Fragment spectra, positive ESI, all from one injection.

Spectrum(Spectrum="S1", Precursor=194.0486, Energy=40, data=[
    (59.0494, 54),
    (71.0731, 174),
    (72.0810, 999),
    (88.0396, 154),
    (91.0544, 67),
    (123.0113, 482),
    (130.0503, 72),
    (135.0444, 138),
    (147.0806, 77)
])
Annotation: Ion formula probably C6H12NO4S+. Confidence 0.64. The spectrum may be mixed. Retention time: 4.5 min.
Fragment ions: m/z 130.0503 C5H8NO3+ (loss of CH4OS); m/z 123.0113 C3H7O3S+ (loss of C3H5NO); m/z 88.0396 C3H6NO2+; m/z 72.0810 C4H10N+; m/z 59.0494 C3H7O+

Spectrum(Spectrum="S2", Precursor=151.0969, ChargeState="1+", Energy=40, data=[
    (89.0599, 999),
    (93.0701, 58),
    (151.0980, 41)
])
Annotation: [M+H]+ of C6H14O4; a weak lead is Triethylene glycol, OCCOCCOCCO or something close to it. Class: Organooxygen compounds. Confidence 0.52. Retention time: 4.5 min.
Candidates for C6H14O4 [M+H]+, with the chance of each: 0.45 Triethylene glycol, OCCOCCOCCO; 0.55 none of these
Fragment ions: m/z 151.0980 C6H15O4+ precursor; m/z 89.0599 C4H9O2+ (loss of C2H6O2)

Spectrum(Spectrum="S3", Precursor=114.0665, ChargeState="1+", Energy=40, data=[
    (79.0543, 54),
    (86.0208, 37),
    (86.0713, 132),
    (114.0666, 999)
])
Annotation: C4H8N3O+; most likely C4H7N3O as [M+H]+. No structure assigned. Confidence 0.78. Retention time: 4.5 min.
Candidates for C4H7N3O [M+H]+, with the chance of each: 0.30 Creatinine, CN1CC(=O)NC1=N; 0.70 none of these
Fragment ions: m/z 114.0666 C4H8N3O+ precursor; m/z 86.0713 C3H8N3+ (loss of CO)

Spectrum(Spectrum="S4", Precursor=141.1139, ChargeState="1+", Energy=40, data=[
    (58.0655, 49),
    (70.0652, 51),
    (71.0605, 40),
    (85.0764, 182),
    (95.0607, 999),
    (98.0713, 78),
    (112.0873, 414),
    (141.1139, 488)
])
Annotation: Tentatively Methenamine, C1N2CN3CN1CN(C2)C3 (C6H12N4, [M+H]+). Class: Diazinanes. Confidence 0.64. Retention time: 4.6 min.
Candidates for C6H12N4 [M+H]+, with the chance of each: 0.64 Methenamine, C1N2CN3CN1CN(C2)C3; 0.11 1,3,5,7-tetrazatricyclo[5.1.1.13,5]decane, C1N2CN1CN1CN(C1)C2; 0.05 1,2,3,4,5,6,7,8-octahydropyrazino[2,3-b]pyrazine, C1CNC2=C(N1)NCCN2; 0.05 1,3,5-triazatricyclo[3.3.1.03,7]nonan-7-amine, NC12CN3CN(CN1C3)C2; 0.15 none of these
Fragment ions: m/z 141.1139 C6H13N4+ precursor; m/z 112.0873 C5H10N3+ (loss of CH3N); m/z 98.0713 C4H8N3+ (loss of C2H5N); m/z 95.0607 C5H7N2+ (loss of CH6N2); m/z 85.0764 C4H9N2+ (loss of C2H4N2); m/z 71.0605 C3H7N2+ (loss of C3H6N2); m/z 70.0652 C4H8N+ (loss of C2H5N3); m/z 58.0655 C3H8N+ (loss of C3H5N3)

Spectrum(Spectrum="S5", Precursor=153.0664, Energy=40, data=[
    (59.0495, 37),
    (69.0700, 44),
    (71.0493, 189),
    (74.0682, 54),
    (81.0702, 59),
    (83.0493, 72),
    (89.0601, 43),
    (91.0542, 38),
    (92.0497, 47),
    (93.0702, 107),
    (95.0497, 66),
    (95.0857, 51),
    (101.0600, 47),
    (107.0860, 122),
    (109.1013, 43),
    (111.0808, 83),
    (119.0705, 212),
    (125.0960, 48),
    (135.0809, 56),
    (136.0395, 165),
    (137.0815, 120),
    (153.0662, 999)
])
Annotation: Ion formula probably C7H9N2O2+. The spectrum may be mixed. Retention time: 4.6 min.

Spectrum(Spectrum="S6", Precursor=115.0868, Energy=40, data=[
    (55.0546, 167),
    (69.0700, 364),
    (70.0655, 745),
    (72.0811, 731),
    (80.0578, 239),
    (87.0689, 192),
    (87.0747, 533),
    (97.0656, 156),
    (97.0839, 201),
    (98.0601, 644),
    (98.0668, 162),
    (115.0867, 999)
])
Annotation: Losses from the precursor: NH3 to 98.0601, HNCO to 72.0811, CH3NO to 70.0655. Candidate ion formulas, none certain: C5H11N2O+ 0.85. Top candidate: [M+H]+ of C5H10N2O. Assuming C5H11N2O+: peaks explained: 98.0601 C5H8NO+, 72.0811 C4H10N+, 70.0655 C4H8N+, 55.0546 C4H7+. The spectrum may be mixed. Retention time: 4.5 min.

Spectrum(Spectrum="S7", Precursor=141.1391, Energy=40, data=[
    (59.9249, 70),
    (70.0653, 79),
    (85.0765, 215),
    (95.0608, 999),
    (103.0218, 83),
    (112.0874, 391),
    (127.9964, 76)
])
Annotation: Ion formula probably C8H17N2+. Much of the strong signal is not assigned to this ion. The spectrum may be mixed. Retention time: 4.6 min.

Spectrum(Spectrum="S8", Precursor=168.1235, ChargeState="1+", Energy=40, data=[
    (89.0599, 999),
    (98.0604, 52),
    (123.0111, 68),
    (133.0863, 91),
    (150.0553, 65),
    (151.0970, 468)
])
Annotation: [M+NH4]+ of C6H14O4; a weak lead is Triethylene glycol, OCCOCCOCCO or something close to it. Class: Organooxygen compounds. Confidence 0.52. Retention time: 4.5 min.
Candidates for C6H14O4 [M+NH4]+, with the chance of each: 0.49 Triethylene glycol, OCCOCCOCCO; 0.51 none of these
Fragment ions: m/z 151.0970 C6H15O4+ (loss of NH3); m/z 133.0863 C6H13O3+ (loss of H2O + NH3); m/z 89.0599 C4H9O2+ (loss of C2H9NO2)

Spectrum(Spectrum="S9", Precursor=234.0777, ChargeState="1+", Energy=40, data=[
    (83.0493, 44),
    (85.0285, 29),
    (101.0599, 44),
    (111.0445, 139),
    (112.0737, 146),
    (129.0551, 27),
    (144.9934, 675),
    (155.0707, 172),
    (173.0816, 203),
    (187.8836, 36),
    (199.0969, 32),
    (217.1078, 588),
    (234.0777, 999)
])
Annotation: C7H17NNaO4S+; most likely C7H17NO4S as [M+Na]+. No structure assigned. Retention time: 4.6 min.

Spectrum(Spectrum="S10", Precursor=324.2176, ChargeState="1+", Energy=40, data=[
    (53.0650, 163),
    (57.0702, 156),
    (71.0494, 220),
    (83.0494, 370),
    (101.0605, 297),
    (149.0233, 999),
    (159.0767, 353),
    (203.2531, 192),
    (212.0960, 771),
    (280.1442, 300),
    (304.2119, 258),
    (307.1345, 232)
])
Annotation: Ion formula probably C18H30NO4+. Retention time: 4.5 min.

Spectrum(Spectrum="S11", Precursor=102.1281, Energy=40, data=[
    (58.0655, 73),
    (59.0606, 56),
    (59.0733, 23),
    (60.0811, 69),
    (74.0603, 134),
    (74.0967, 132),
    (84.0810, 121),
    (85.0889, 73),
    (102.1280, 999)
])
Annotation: Ion formula C6H16N+; adduct and structure open. The spectrum may be mixed. Retention time: 4.6 min.

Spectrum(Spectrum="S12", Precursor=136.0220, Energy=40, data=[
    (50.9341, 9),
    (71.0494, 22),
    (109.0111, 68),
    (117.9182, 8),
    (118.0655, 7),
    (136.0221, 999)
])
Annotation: Losses from the precursor: HCN to 109.0111. Retention time: 4.6 min.

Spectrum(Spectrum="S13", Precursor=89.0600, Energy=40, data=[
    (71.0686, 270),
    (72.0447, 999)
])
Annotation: Ion formula probably C4H9O2+. Possibly formed in the source. Much of the strong signal is not assigned to this ion. Retention time: 4.6 min.

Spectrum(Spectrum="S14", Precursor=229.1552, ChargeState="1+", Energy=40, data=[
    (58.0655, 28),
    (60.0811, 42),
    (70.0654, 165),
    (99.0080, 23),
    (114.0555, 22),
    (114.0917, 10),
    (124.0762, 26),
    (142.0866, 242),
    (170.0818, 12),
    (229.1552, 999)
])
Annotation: Likely Tmap, CC(C(=O)N1CCCC1C(=O)[O-])[N+](C)(C)C (C11H21N2O3, [M]+). Class: Carboxylic acids and derivatives. Confidence 0.70. Retention time: 4.5 min.
Candidates for C11H20N2O3 [M]+, with the chance of each: 0.70 Tmap, CC(C(=O)N1CCCC1C(=O)[O-])[N+](C)(C)C; 0.30 none of these
Fragment ions: m/z 229.1552 C11H21N2O3+ precursor; m/z 170.0818 C8H12NO3+ (loss of C3H9N); m/z 142.0866 C7H12NO2+ (loss of C4H9NO); m/z 124.0762 C7H10NO+; m/z 114.0917 C6H12NO+; m/z 114.0555 C5H8NO2+; m/z 99.0080 C4H3O3+; m/z 70.0654 C4H8N+ pyrrolinium (proline/pyrrolidine immonium); m/z 60.0811 C3H10N+ protonated trimethylamine; m/z 58.0655 C3H8N+

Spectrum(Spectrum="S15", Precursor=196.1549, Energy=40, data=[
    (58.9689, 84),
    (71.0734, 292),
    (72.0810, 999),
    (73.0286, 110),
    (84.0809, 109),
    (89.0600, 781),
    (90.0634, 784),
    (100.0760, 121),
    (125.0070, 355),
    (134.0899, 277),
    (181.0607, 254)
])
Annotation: Ion formula probably C8H22NO4+. This spectrum alone may not be enough to confirm it. Confidence 0.80. The spectrum may be mixed. Retention time: 4.6 min.
Fragment ions: m/z 89.0600 C4H9O2+; m/z 73.0286 C3H5O2+

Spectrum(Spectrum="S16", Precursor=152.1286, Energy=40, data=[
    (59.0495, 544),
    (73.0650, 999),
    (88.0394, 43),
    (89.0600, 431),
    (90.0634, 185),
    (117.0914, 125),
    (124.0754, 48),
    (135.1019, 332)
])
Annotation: [M+NH4]+ of C6H14O3; a weak lead is 2-(2-Ethoxyethoxy)ethanol, CCOCCOCCO or something close to it. Confidence 0.52. Retention time: 4.6 min.
Candidates for C6H14O3 [M+NH4]+, with the chance of each: 0.47 2-(2-Ethoxyethoxy)ethanol, CCOCCOCCO; 0.53 none of these
Fragment ions: m/z 135.1019 C6H15O3+ (loss of NH3); m/z 117.0914 C6H13O2+ (loss of H2O + NH3); m/z 89.0600 C4H9O2+ (loss of C2H9NO); m/z 73.0650 C4H9O+ (loss of C2H9NO2); m/z 59.0495 C3H7O+ (loss of C3H11NO2)

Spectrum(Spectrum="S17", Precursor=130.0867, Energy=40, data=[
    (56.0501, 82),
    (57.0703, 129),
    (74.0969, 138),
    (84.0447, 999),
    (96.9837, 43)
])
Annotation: C6H12NO2+; most likely C6H11NO2 as [M+H]+. No structure assigned. Class: Carboxylic acids and derivatives. Confidence 0.88. The spectrum may be mixed. Retention time: 4.6 min.
Candidates for C6H11NO2 [M+H]+, with the chance of each: 0.31 Pipecolic acid, O=C(O)C1CCCCN1; 0.69 none of these
Fragment ions: m/z 84.0447 C4H6NO+ (loss of C2H6O); m/z 74.0969 C4H12N+ (loss of C2O2); m/z 57.0703 C4H9+ (loss of C2H3NO2); m/z 56.0501 C3H6N+ (loss of C3H6O2)

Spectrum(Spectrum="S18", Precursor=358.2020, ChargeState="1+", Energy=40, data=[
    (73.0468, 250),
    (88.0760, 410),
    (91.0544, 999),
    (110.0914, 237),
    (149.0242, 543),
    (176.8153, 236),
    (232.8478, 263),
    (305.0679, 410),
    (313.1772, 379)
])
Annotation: Ion formula probably C21H28NO4+. Confidence 0.85. Retention time: 4.6 min.
Fragment ions: m/z 149.0242 C8H5O3+; m/z 91.0544 C7H7+; m/z 88.0760 C4H10NO+

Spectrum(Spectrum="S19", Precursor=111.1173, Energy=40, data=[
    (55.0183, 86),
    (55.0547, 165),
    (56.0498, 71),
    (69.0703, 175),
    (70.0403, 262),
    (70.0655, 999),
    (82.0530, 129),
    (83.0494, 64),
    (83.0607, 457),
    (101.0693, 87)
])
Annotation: By mass alone: 69.0703 C5H9+, 55.0547 C4H7+. The spectrum may be mixed. Retention time: 4.6 min.

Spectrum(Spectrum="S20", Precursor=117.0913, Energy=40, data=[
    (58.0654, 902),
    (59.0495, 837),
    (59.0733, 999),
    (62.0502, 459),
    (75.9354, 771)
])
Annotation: Ion formula probably C6H13O2+. Possibly formed in the source. Much of the strong signal is not assigned to this ion. Retention time: 4.6 min.

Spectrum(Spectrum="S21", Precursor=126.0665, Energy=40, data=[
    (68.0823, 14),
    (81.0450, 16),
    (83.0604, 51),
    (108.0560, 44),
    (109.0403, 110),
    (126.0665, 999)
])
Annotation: Tentatively 5-methylcytosine, Cc1cnc(=O)[nH]c1N (C5H7N3O, [M+H]+). Class: Diazines. Confidence 0.52. Retention time: 4.5 min.
Candidates for C5H7N3O [M+H]+, with the chance of each: 0.52 5-methylcytosine, Cc1cnc(=O)[nH]c1N; 0.04 1-Methylcytosine, Cn1ccc(N)nc1=O; 0.44 none of these
Fragment ions: m/z 126.0665 C5H8N3O+ precursor; m/z 109.0403 C5H5N2O+ (loss of NH3); m/z 108.0560 C5H6N3+ (loss of H2O); m/z 83.0604 C4H7N2+ (loss of HNCO); m/z 81.0450 C4H5N2+ (loss of CH3NO)

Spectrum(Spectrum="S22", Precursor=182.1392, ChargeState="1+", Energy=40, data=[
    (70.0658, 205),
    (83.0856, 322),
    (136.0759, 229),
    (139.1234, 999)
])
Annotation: Ion formula probably C7H20NO4+. Retention time: 4.5 min.

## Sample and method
MS platform: Thermo Q Exactive HF-X Orbitrap
Study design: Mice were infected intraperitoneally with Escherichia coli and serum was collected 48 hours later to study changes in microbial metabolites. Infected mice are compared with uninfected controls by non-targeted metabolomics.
Sample metadata: run type: pooled QC; method: positive ion data-dependent MS/MS; material: Blood (serum); chromatography: HILIC; SeQuant ZIC- pHILIC (150 x 2.1mm,5um)
Title: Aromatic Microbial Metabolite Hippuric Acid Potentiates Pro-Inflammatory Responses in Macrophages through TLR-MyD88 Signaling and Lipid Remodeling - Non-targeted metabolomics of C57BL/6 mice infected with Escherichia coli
